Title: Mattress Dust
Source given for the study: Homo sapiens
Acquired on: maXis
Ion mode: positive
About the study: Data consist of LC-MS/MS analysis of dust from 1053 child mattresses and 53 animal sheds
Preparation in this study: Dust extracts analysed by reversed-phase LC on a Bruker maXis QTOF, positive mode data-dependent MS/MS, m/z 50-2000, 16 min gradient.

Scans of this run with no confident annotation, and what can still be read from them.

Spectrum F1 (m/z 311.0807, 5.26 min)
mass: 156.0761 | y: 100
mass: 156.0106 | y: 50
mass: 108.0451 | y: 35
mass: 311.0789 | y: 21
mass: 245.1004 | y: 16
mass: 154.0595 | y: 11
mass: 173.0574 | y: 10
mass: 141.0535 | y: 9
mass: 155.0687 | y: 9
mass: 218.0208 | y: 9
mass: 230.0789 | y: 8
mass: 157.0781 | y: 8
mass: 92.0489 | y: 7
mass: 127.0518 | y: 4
Likely Sulfadimethoxine, COc1cc(NS(=O)(=O)c2ccc(N)cc2)nc(OC)n1 (C12H14N4O4S, [M+H]+). Class: Benzene and substituted derivatives.
Fragment ions: 311.0789: C12H15N4O4S+ (precursor) | 245.1004: C12H13N4O2+ (H2O2S lost) | 156.0761: C6H10N3O2+ from *Nc1cc(OC)nc(OC)n1 | 156.0106: C6H6NO2S+ from *S(=O)(=O)c1ccc(N)cc1 | 154.0595: C6H8N3O2+ from *Nc1cc(OC)nc(OC)n1 | 141.0535: C7H9O3+ | 108.0451: C6H6NO+ | 92.0489: C6H6N+ from *c1ccc(N)cc1
Ranked candidates for C12H14N4O4S [M+H]+: Sulfadimethoxine, COc1cc(NS(=O)(=O)c2ccc(N)cc2)nc(OC)n1: 0.78 | sulphamoprine, COc1cc(OC)nc(NS(=O)(=O)c2ccc(N)cc2)n1: 0.09 | Sulfadoxine, COc1ncnc(NS(=O)(=O)c2ccc(N)cc2)c1OC: 0.05 | something else: 0.08

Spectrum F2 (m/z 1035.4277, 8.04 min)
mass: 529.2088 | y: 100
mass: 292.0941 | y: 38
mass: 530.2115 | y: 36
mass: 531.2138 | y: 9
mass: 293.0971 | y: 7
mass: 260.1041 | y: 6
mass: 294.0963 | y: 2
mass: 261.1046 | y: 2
Ion formula C64H60N4NaO8+; adduct and structure open. Much of the strong signal is not assigned to this ion.

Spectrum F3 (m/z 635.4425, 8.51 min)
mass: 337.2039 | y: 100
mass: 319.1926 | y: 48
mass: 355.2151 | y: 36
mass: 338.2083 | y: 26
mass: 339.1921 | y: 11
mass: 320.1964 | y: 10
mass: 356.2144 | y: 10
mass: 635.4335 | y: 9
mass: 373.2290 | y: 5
Ranked ion formulas (unconfirmed): C37H64O6P+ (score 0.15, explains 100%).

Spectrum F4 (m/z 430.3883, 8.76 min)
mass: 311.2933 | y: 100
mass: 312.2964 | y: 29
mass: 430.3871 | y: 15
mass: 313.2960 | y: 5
[M]+ of C25H52NO4; a weak lead is bis(2-hydroxyethyl)-methyl-(2-octadecanoyloxyethyl)azanium, CCCCCCCCCCCCCCCCCC(=O)OCC[N+](C)(CCO)CCO or something close to it.
Fragment ions: 430.3871: C25H52NO4+ (precursor) | 311.2933: C20H39O2+
Ranked candidates: bis(2-hydroxyethyl)-methyl-(2-octadecanoyloxyethyl)azanium, CCCCCCCCCCCCCCCCCC(=O)OCC[N+](C)(CCO)CCO as [M]+: 0.62 | 2-(2-prop-2-enoxyethoxy)ethyl octadecanoate, C=CCOCCOCCOC(=O)CCCCCCCCCCCCCCCCC as [M+NH4]+: 0.04 | 2-[2-[2-(methylamino)ethoxy]ethoxy]ethyl octadecanoate, CCCCCCCCCCCCCCCCCC(=O)OCCOCCOCCNC as [M+H]+: 0.03 | something else: 0.31

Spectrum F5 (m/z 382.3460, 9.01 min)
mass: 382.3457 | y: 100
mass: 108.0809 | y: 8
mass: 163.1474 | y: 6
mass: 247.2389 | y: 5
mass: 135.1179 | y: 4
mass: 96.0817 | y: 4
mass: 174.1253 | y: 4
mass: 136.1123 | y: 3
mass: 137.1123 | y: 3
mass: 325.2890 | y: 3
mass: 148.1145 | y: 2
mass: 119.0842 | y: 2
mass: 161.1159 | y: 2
Best ion formula, uncertain: C27H44N+.
Fragment ions: 382.3457: C27H44N+ (precursor) | 325.2890: C24H37+ (C3H7N lost) | 247.2389: C18H31+ | 163.1474: C12H19+ | 136.1123: C9H14N+ | 135.1179: C10H15+ | 119.0842: C9H11+ | 108.0809: C7H10N+ | 96.0817: C6H10N+

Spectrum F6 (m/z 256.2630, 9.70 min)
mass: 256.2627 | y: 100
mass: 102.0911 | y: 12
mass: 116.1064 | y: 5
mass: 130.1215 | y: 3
C16H34NO+; most likely C16H33NO as [M+H]+. No structure assigned.
Fragment ions: 256.2627: C16H34NO+ (precursor) | 130.1215: C7H16NO+ | 116.1064: C6H14NO+ | 102.0911: C5H12NO+
Ranked candidates for C16H33NO [M+H]+: N-(9-methyldecyl)pentanamide, CCCCC(=O)NCCCCCCCCC(C)C: 0.33 | N-undecylpentanamide, CCCCCCCCCCCNC(=O)CCCC: 0.20 | N,N-dimethyltetradecanamide, CCCCCCCCCCCCCC(=O)N(C)C: 0.13 | N-tetradecylacetamide, CCCCCCCCCCCCCCNC(C)=O: 0.07 | N-methylpentadecanamide, CCCCCCCCCCCCCCC(=O)NC: 0.05 | something else: 0.22

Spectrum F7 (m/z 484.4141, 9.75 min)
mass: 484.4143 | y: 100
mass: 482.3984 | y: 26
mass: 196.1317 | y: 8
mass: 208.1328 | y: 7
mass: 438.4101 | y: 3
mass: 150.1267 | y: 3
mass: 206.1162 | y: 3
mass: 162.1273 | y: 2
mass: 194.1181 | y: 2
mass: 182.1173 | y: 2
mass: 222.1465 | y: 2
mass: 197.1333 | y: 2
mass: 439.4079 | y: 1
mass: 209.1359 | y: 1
Mass differences fit CH2O2 to 438.4101. Ranked ion formulas (unconfirmed): C32H54NO2+ (score 0.89, explains 85%). If right, neutral C32H53NO2, [M+H]+. Assuming C32H54NO2+: fragments: 438.4101 C31H52N+, 222.1465 C13H20NO2+, 208.1328 C12H18NO2+, 206.1162 C12H16NO2+, 196.1317 C11H18NO2+, 194.1181 C11H16NO2+, 182.1173 C10H16NO2+, 162.1273 C11H16N+, 150.1267 C10H16N+.

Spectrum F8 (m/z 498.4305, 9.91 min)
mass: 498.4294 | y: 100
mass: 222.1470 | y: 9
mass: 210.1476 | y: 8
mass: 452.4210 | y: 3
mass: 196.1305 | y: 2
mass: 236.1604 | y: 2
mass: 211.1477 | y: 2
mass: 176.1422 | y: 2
Best ion formula, uncertain: C33H56NO2+.
Fragment ions: 498.4294: C33H56NO2+ (precursor) | 452.4210: C32H54N+ (CH2O2 lost) | 222.1470: C13H20NO2+ | 211.1477: C16H19+ | 210.1476: C12H20NO2+ | 176.1422: C12H18N+

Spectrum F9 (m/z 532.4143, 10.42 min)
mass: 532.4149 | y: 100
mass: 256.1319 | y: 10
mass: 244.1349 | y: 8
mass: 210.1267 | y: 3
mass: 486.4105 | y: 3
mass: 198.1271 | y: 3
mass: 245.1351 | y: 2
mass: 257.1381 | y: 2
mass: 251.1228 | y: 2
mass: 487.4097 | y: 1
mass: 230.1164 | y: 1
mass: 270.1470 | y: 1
Best ion formula, uncertain: C36H54NO2+. A better scan would help confirm this.
Fragment ions: 532.4149: C36H54NO2+ (precursor) | 486.4105: C35H52N+ (CH2O2 lost) | 270.1470: C17H20NO2+ | 256.1319: C16H18NO2+ | 244.1349: C15H18NO2+ | 230.1164: C14H16NO2+ | 210.1267: C15H16N+ | 198.1271: C14H16N+

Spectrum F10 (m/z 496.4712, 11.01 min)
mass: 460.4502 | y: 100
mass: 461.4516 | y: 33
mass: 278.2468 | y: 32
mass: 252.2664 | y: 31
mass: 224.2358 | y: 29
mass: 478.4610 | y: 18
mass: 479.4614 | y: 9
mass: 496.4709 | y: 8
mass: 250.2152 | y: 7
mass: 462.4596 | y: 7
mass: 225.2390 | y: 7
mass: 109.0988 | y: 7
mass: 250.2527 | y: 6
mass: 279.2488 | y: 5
C31H62NO3+; most likely C31H61NO3 as [M+H]+. No structure assigned.
Fragment ions: 496.4709: C31H62NO3+ (precursor) | 478.4610: C31H60NO2+ (H2O lost) | 460.4502: C31H58NO+ (2 H2O lost) | 252.2664: C17H34N+ | 250.2527: C17H32N+ | 250.2152: C16H28NO+ | 224.2358: C15H30N+

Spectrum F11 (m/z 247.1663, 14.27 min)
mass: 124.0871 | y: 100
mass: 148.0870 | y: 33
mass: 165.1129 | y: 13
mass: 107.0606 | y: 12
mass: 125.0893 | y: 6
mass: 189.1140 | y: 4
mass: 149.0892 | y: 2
Best ion formula, uncertain: C12H19N6+.
Fragment ions: 165.1129: C8H13N4+ (C4H6N2 lost) | 148.0870: C8H10N3+ (C4H9N3 lost) | 124.0871: C6H10N3+ | 107.0606: C6H7N2+
